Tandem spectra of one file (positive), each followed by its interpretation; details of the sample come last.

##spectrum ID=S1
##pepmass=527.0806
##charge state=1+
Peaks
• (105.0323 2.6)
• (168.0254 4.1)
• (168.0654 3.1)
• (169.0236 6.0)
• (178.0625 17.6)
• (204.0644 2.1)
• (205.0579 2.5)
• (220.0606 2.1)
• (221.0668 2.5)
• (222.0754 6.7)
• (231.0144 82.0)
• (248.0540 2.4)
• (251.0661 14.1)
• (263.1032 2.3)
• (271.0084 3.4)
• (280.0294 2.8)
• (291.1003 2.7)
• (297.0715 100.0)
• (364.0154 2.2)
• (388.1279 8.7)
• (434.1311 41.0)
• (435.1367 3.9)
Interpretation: Formula candidates: C16H25N4O10P2S+ (97% of fragment height). By mass alone: 169.0236 C6H5N2O4+. Retention 4.0 min.

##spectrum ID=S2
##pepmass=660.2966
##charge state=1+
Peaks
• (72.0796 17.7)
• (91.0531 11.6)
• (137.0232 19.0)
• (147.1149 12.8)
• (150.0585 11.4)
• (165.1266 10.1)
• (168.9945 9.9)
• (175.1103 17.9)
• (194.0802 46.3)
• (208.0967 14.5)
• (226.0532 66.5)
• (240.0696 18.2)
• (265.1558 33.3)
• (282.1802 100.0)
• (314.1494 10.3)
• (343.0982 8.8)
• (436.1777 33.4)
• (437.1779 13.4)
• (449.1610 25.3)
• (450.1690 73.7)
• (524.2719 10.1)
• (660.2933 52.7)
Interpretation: By mass alone: 91.0531 C7H7+. Retention 4.1 min.

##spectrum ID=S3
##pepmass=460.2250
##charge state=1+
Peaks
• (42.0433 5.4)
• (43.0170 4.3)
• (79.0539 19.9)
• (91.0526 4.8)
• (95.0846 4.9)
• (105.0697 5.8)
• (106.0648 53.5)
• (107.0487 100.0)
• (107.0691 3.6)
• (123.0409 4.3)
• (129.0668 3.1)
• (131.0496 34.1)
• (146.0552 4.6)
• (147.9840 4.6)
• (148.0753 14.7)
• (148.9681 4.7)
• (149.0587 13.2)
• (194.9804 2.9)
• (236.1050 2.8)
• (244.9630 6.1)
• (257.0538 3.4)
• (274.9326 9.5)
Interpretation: Best ion formula, uncertain: C27H30N3O4+. Estimated probability 0.66. Retention 4.1 min.
Assigned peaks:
149.0587: C9H9O2+
148.0753: C9H10NO+
146.0552: C4H8N3O3+
131.0496: C9H7O+
107.0487: C7H7O+
106.0648: C7H8N+
105.0697: C8H9+
95.0846: C7H11+
79.0539: C6H7+
43.0170: C2H3O+

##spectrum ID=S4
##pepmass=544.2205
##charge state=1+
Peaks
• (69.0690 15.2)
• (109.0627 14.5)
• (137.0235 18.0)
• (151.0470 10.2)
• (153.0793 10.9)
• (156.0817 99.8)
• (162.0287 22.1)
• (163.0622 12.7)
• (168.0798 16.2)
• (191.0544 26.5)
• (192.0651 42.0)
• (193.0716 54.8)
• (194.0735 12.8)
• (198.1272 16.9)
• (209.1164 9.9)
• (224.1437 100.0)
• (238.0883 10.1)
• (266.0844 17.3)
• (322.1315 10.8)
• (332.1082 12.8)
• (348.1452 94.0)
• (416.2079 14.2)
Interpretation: By mass alone: 69.0690 C5H9+. Retention 4.1 min.

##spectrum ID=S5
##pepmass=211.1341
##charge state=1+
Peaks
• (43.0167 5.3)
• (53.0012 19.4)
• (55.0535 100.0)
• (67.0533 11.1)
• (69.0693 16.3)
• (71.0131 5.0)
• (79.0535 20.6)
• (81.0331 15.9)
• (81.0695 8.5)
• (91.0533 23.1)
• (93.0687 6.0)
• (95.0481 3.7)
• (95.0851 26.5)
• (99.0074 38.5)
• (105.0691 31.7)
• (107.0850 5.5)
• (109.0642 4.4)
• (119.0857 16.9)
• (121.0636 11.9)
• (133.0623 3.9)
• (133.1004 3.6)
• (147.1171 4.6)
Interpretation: Likely formula C12H18O3 ([M+H]+, ion C12H19O3+). Estimated probability 0.76. Retention 4.1 min.
Assigned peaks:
147.1171: C11H15+ (loss of CH2O2 + H2O)
121.0636: C8H9O+ (loss of C4H10O2)
119.0857: C9H11+ (loss of C3H8O3)
109.0642: C7H9O+
107.0850: C8H11+
105.0691: C8H9+
99.0074: C4H3O3+
95.0851: C7H11+
93.0687: C7H9+
91.0533: C7H7+
81.0695: C6H9+
81.0331: C5H5O+
79.0535: C6H7+
71.0131: C3H3O2+
69.0693: C5H9+
67.0533: C5H7+
55.0535: C4H7+
53.0012: C3HO+
43.0167: C2H3O+

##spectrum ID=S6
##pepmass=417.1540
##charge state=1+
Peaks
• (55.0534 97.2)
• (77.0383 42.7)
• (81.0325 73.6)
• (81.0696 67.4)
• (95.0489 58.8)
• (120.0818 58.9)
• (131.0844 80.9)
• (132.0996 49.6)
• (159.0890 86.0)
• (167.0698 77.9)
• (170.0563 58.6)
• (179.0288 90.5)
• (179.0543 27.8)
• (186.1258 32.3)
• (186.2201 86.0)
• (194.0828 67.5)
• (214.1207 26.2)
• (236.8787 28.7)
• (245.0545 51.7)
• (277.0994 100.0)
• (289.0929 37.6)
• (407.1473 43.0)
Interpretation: By mass alone: 131.0844 C10H11+, 81.0696 C6H9+, 77.0383 C6H5+, 55.0534 C4H7+. Retention 4.2 min.

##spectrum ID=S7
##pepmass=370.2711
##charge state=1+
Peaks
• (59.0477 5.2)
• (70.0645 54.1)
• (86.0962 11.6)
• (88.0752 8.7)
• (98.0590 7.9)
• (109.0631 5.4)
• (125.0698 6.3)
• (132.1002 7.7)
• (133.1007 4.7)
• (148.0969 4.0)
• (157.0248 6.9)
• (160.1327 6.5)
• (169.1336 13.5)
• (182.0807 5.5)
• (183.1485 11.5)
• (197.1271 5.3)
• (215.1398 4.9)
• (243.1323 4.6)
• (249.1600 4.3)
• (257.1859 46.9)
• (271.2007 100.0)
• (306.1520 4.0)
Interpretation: Likely formula C19H35N3O4 ([M+H]+, ion C19H36N3O4+). A better scan would help confirm this. Estimated probability 0.92. Retention 4.1 min.
Assigned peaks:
271.2007: C14H27N2O3+ (loss of C5H9NO)
257.1859: C13H25N2O3+
243.1323: C11H19N2O4+
197.1271: C10H17N2O2+
183.1485: C10H19N2O+
182.0807: C9H12NO3+
169.1336: C9H17N2O+
160.1327: C8H18NO2+
157.0248: C5H5N2O4+
148.0969: C6H14NO3+
133.1007: C10H13+
125.0698: C6H9N2O+
98.0590: C5H8NO+
88.0752: C4H10NO+
86.0962: C5H12N+
70.0645: C4H8N+

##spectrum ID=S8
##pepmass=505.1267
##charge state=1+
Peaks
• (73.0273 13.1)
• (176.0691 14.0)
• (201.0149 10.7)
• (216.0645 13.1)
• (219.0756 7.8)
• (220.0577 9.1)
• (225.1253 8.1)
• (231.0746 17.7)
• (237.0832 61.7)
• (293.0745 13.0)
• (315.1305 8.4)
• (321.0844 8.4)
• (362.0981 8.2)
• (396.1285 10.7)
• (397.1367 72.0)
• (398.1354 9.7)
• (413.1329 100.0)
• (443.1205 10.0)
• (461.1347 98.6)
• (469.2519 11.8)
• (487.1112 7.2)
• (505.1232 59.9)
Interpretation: Formula candidates: C18H25N4O11S+ (92% of fragment height). Precursor loses CO2 to 461.1347. Retention 4.2 min.

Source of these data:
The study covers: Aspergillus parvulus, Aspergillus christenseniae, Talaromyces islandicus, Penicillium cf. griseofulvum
Mass spectrometer: 6545 Q-TOF LC/MS
Study design: Screening of filamentous fungi for production of quinones (toluquinone, terreic acid, anthraquinones) on several agar and liquid media. Extracts of colonies, agar or supernatant were analysed by UHPLC-DAD-QTOF MS to see which strains and media yield the quinones.
Dataset: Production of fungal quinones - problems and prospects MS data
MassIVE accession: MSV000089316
